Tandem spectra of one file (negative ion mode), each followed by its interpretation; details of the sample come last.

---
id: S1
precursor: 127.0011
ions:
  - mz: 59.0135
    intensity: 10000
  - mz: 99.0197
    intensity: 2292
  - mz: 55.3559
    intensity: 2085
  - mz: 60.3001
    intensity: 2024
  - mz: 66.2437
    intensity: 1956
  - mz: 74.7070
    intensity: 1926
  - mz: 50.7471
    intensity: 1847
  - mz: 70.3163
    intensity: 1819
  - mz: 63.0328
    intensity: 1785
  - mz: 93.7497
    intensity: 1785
Best ion formula, uncertain: C3H4NaO4-. Another ion of the same compound would help confirm this. Some main peaks are unassigned, so the spectrum may be mixed. Elutes at 14.5 min. Energy setting: 35.

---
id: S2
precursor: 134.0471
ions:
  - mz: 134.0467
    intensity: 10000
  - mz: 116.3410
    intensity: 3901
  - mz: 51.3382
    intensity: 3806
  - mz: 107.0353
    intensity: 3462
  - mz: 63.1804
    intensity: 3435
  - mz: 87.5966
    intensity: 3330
Composition C5H4N5-; not identified further. A better scan would help confirm this. Some main peaks are unassigned, so the spectrum may be mixed. Elutes at 14.5 min. Energy setting: 35.

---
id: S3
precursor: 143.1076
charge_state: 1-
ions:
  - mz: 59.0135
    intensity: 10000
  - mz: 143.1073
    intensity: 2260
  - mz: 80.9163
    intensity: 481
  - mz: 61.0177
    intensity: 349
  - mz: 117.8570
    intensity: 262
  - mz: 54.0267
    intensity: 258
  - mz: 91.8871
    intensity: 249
Likely formula C8H16O2 ([M-H]-, ion C8H15O2-). Confidence 0.85. Elutes at 14.5 min. Energy setting: 35.
Assigned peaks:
m/z 143.1073 C8H15O2- precursor
m/z 59.0135 C2H3O2-
Ranked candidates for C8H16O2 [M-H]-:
octanoate, CCCCCCCC(=O)O (27%)
Hexyl acetate, CCCCCCOC(C)=O (6%)
not listed (67%)

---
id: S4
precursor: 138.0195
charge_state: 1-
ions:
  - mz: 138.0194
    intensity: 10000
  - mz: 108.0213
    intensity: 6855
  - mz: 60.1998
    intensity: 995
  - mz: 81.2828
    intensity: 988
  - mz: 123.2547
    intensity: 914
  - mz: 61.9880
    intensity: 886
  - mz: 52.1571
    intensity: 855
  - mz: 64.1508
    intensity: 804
Composition C6H4NO3-; not identified further. Elutes at 14.5 min. Energy setting: 35.

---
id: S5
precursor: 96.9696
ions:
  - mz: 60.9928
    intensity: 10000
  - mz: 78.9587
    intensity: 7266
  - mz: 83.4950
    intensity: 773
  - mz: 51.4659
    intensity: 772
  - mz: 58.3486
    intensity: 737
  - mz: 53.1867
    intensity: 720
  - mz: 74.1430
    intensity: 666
Likely formula CH3ClO3 ([M-H]-, ion CH2ClO3-). A better scan would help confirm this. Confidence 0.82. Elutes at 14.5 min. Energy setting: 35.
Assigned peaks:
m/z 78.9587 CClO2-
m/z 60.9928 CHO3-
Ranked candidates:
chloromethanetriol, OC(O)(O)Cl as [M-H]- (24%)
Carbonic acid, O=C(O)O as [M+Cl]- (6%)
not listed (70%)

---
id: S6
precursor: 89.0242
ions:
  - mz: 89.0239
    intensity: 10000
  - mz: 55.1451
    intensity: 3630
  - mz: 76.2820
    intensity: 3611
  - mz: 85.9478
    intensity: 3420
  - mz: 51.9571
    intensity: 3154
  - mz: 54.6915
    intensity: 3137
Composition C3H5O3-; not identified further. A better scan would help confirm this. Some main peaks are unassigned, so the spectrum may be mixed. Elutes at 14.5 min. Energy setting: 35.

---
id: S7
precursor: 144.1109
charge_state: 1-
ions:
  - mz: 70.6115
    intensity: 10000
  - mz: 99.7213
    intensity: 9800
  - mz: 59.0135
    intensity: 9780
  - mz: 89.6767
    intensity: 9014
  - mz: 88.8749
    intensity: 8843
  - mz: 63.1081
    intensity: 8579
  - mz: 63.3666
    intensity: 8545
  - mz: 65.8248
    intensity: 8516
Best ion formula, uncertain: C8H15O2-. What was isolated is the M+1 isotope of that ion. Elutes at 14.5 min. Energy setting: 35.

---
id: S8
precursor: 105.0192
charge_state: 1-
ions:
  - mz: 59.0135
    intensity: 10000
Composition C3H5O4-; not identified further. A better scan would help confirm this. Confidence 0.98. Elutes at 14.5 min. Energy setting: 35.
Assigned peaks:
m/z 59.0135 C2H3O2-

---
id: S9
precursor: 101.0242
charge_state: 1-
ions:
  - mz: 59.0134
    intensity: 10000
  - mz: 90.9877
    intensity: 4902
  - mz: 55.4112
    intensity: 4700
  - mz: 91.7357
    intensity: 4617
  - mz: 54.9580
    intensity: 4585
Composition C4H5O3-; not identified further. A better scan would help confirm this. Some main peaks are unassigned, so the spectrum may be mixed. Elutes at 14.5 min. Energy setting: 35.

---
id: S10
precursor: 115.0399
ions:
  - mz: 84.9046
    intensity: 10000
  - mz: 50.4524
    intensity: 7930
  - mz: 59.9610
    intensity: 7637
Composition C5H7O3-; not identified further. A better scan would help confirm this. Some main peaks are unassigned, so the spectrum may be mixed. Elutes at 14.6 min. Energy setting: 35.

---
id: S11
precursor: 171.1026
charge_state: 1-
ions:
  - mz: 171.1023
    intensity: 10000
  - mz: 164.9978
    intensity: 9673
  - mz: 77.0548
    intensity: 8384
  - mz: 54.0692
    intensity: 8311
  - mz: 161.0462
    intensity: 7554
Best ion formula, uncertain: C9H15O3-. A better scan would help confirm this. Some main peaks are unassigned, so the spectrum may be mixed. Elutes at 14.6 min. Energy setting: 35.

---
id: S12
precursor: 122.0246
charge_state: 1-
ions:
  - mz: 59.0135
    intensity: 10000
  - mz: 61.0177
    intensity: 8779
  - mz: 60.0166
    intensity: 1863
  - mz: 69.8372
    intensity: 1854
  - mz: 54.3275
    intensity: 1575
Composition C6H4NO2-; not identified further. A better scan would help confirm this. Elutes at 14.6 min. Energy setting: 35.

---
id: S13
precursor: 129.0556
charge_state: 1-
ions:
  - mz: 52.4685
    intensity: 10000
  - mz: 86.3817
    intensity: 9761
Composition C6H9O3-; not identified further. A better scan would help confirm this. Some main peaks are unassigned, so the spectrum may be mixed. Elutes at 14.6 min. Energy setting: 35.

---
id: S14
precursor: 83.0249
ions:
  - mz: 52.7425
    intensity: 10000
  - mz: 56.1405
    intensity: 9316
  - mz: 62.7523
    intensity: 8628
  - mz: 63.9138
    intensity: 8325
Best ion formula, uncertain: C3H3N2O-. A better scan would help confirm this. Some main peaks are unassigned, so the spectrum may be mixed. Elutes at 14.6 min. Energy setting: 35.

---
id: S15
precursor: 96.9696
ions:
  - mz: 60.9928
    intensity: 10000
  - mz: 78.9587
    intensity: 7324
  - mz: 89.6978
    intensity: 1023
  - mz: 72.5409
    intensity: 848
Likely formula CH3ClO3 ([M-H]-, ion CH2ClO3-). A better scan would help confirm this. Confidence 0.80. Elutes at 14.6 min. Energy setting: 35.
Assigned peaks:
m/z 78.9587 CClO2-
m/z 60.9928 CHO3-
Ranked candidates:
chloromethanetriol, OC(O)(O)Cl as [M-H]- (28%)
Carbonic acid, O=C(O)O as [M+Cl]- (6%)
not listed (66%)

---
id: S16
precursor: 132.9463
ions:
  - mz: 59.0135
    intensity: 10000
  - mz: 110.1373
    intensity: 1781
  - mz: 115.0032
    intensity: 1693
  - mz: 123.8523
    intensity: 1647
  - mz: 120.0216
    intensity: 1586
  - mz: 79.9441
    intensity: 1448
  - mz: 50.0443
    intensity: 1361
Formula: undetermined. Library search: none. Elutes at 14.6 min. Energy setting: 35.

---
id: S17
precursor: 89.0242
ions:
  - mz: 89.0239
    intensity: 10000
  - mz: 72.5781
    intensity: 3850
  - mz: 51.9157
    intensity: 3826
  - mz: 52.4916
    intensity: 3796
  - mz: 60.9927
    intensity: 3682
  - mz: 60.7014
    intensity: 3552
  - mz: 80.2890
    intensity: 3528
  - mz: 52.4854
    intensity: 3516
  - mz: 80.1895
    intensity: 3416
Composition C3H5O3-; not identified further. A better scan would help confirm this. Some main peaks are unassigned, so the spectrum may be mixed. Elutes at 14.6 min. Energy setting: 35.

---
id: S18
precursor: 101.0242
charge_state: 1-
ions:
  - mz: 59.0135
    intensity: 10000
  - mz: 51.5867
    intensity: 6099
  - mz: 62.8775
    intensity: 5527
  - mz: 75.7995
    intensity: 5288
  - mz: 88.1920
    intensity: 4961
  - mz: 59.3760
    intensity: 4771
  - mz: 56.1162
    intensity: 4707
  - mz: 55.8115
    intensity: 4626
Composition C4H5O3-; not identified further. A better scan would help confirm this. Some main peaks are unassigned, so the spectrum may be mixed. Elutes at 14.6 min. Energy setting: 35.

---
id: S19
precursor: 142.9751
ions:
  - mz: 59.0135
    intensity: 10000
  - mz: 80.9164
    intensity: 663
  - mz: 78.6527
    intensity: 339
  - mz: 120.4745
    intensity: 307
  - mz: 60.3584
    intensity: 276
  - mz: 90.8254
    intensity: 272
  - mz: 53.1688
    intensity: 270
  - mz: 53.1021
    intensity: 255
Best ion formula, uncertain: C2H4ClO5-. Another ion of the same compound would help confirm this. Confidence 0.70. The spectrum may be mixed. Elutes at 14.6 min. Energy setting: 35.

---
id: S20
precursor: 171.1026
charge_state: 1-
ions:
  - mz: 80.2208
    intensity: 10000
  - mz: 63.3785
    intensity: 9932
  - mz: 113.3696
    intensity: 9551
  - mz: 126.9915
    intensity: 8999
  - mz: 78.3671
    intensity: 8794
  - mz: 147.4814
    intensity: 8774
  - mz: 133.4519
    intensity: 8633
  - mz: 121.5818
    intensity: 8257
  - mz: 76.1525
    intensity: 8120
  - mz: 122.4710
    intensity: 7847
Best ion formula, uncertain: C9H15O3-. A better scan would help confirm this. Some main peaks are unassigned, so the spectrum may be mixed. Elutes at 14.6 min. Energy setting: 35.

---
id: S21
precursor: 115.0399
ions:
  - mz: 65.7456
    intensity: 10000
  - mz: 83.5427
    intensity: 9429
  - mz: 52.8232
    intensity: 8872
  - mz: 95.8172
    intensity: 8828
Best ion formula, uncertain: C5H7O3-. A better scan would help confirm this. Some main peaks are unassigned, so the spectrum may be mixed. Elutes at 14.6 min. Energy setting: 35.

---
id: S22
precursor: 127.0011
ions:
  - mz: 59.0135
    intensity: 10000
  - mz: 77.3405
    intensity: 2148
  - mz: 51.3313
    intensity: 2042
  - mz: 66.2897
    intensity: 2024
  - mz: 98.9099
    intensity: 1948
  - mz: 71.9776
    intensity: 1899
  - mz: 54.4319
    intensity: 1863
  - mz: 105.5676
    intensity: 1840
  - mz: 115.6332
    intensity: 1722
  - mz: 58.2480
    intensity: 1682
Best ion formula, uncertain: C3H4NaO4-. Another ion of the same compound would help confirm this. Some main peaks are unassigned, so the spectrum may be mixed. Elutes at 14.7 min. Energy setting: 35.

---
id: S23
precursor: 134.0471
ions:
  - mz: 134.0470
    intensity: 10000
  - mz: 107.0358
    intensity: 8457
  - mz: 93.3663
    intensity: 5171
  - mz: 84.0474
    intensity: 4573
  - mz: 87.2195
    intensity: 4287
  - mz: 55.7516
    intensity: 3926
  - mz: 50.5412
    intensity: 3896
Composition C5H4N5-; not identified further. A better scan would help confirm this. Some main peaks are unassigned, so the spectrum may be mixed. Elutes at 14.7 min. Energy setting: 35.

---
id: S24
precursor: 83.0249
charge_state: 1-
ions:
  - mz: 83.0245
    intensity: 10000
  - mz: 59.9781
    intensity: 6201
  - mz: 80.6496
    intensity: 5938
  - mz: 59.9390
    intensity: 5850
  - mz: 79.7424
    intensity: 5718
Best ion formula, uncertain: C3H3N2O-. A better scan would help confirm this. Some main peaks are unassigned, so the spectrum may be mixed. Elutes at 14.7 min. Energy setting: 35.

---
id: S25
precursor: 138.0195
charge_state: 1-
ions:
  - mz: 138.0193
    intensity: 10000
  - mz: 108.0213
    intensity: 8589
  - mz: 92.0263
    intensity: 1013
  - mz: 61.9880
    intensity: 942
Composition C6H4NO3-; not identified further. Elutes at 14.7 min. Energy setting: 35.

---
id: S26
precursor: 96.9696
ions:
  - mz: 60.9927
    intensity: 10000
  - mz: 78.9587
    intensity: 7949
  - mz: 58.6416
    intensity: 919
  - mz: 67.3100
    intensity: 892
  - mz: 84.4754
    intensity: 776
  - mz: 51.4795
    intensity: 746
Likely formula CH3ClO3 ([M-H]-, ion CH2ClO3-). A better scan would help confirm this. Confidence 0.80. Elutes at 14.7 min. Energy setting: 35.
Assigned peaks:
m/z 78.9587 CClO2-
m/z 60.9927 CHO3-
Ranked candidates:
chloromethanetriol, OC(O)(O)Cl as [M-H]- (28%)
Carbonic acid, O=C(O)O as [M+Cl]- (6%)
not listed (66%)

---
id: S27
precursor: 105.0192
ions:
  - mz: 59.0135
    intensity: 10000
Composition C3H5O4-; not identified further. A better scan would help confirm this. Confidence 0.98. Elutes at 14.7 min. Energy setting: 35.
Assigned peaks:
m/z 59.0135 C2H3O2-

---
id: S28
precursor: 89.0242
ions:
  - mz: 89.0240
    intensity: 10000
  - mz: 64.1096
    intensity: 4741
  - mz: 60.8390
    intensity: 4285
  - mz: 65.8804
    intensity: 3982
Composition C3H5O3-; not identified further. Possibly formed in the source. Some main peaks are unassigned, so the spectrum may be mixed. Elutes at 14.7 min. Energy setting: 35.

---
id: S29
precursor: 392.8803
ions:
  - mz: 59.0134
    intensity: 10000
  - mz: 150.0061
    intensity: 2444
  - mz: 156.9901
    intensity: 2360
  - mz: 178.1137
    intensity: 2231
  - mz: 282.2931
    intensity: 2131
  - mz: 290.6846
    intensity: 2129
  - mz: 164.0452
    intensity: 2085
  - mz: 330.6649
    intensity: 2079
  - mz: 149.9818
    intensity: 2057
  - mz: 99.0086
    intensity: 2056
Formula: undetermined. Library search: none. Elutes at 14.7 min. Energy setting: 35.

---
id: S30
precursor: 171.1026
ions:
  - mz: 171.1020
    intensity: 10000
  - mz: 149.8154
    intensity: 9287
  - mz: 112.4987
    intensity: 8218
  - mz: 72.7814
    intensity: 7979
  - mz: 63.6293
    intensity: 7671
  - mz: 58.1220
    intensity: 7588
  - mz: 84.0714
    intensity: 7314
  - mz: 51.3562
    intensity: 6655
Best ion formula, uncertain: C9H15O3-. A better scan would help confirm this. Some main peaks are unassigned, so the spectrum may be mixed. Elutes at 14.7 min. Energy setting: 35.

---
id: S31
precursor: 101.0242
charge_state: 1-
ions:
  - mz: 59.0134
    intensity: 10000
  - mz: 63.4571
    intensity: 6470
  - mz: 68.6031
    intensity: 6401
Composition C4H5O3-; not identified further. A better scan would help confirm this. Some main peaks are unassigned, so the spectrum may be mixed. Elutes at 14.7 min. Energy setting: 35.

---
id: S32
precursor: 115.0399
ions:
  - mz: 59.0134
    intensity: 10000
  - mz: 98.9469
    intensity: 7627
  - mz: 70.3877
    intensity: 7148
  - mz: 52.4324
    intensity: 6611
Composition C5H7O3-; not identified further. A better scan would help confirm this. Some main peaks are unassigned, so the spectrum may be mixed. Elutes at 14.7 min. Energy setting: 35.

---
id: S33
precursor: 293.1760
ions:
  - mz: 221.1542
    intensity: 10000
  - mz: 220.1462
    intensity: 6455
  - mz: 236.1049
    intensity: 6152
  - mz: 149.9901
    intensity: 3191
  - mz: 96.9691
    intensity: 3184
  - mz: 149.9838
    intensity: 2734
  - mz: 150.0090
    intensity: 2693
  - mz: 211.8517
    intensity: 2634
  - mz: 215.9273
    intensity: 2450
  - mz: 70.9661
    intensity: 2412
Composition C17H25O4-; not identified further. Some main peaks are unassigned, so the spectrum may be mixed. Elutes at 14.7 min. Energy setting: 35.

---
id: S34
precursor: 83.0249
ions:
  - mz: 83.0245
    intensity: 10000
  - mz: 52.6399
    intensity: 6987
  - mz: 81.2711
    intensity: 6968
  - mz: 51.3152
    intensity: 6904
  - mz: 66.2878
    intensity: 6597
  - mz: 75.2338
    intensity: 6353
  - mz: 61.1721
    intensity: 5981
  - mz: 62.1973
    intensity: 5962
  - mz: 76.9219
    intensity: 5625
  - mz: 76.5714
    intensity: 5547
Best ion formula, uncertain: C3H3N2O-. A better scan would help confirm this. Some main peaks are unassigned, so the spectrum may be mixed. Elutes at 14.8 min. Energy setting: 35.

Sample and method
Species: Vibrio cholerae
Acquired on: Thermo Fusion Orbitrap
Material: bacterial cells
Strain: N16961 background
Method: hilic neg
Sample: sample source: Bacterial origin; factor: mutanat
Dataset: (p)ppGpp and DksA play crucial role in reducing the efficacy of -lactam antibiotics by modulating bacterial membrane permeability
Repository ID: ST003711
